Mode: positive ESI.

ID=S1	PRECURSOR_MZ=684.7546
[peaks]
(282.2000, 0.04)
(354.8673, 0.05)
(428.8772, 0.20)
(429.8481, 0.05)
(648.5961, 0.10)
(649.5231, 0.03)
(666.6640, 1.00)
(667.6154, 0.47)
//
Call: Reads as inorganic or metal-containing ion. Elutes at 1043 s.

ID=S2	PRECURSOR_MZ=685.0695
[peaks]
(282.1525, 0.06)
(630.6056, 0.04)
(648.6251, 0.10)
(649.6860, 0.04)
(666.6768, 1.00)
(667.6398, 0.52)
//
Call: Reads as inorganic or metal-containing ion. Elutes at 747 s.

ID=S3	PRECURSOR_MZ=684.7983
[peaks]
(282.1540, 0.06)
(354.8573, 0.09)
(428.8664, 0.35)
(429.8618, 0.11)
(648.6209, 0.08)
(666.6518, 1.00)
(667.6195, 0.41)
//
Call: Reads as inorganic or metal-containing ion. Elutes at 1038 s.

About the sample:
Organism or sample type: Fungi
Acquired on: amaZon X
Study design: Crude extracts of many fungal strains isolated from plant root endosphere were profiled by UPLC-ESI-MS/MS for chemotaxonomy. Each run is a different strain in pure culture.
Preparation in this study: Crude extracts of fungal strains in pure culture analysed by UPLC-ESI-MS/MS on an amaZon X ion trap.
Method: UPLC-ESI-MS/MS, amaZon X
Material: crude extract of pure fungal culture
Setting: root endosphere isolate
Study: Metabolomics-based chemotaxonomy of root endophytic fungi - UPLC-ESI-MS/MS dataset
Keywords: Endophytes, Fungi
Repository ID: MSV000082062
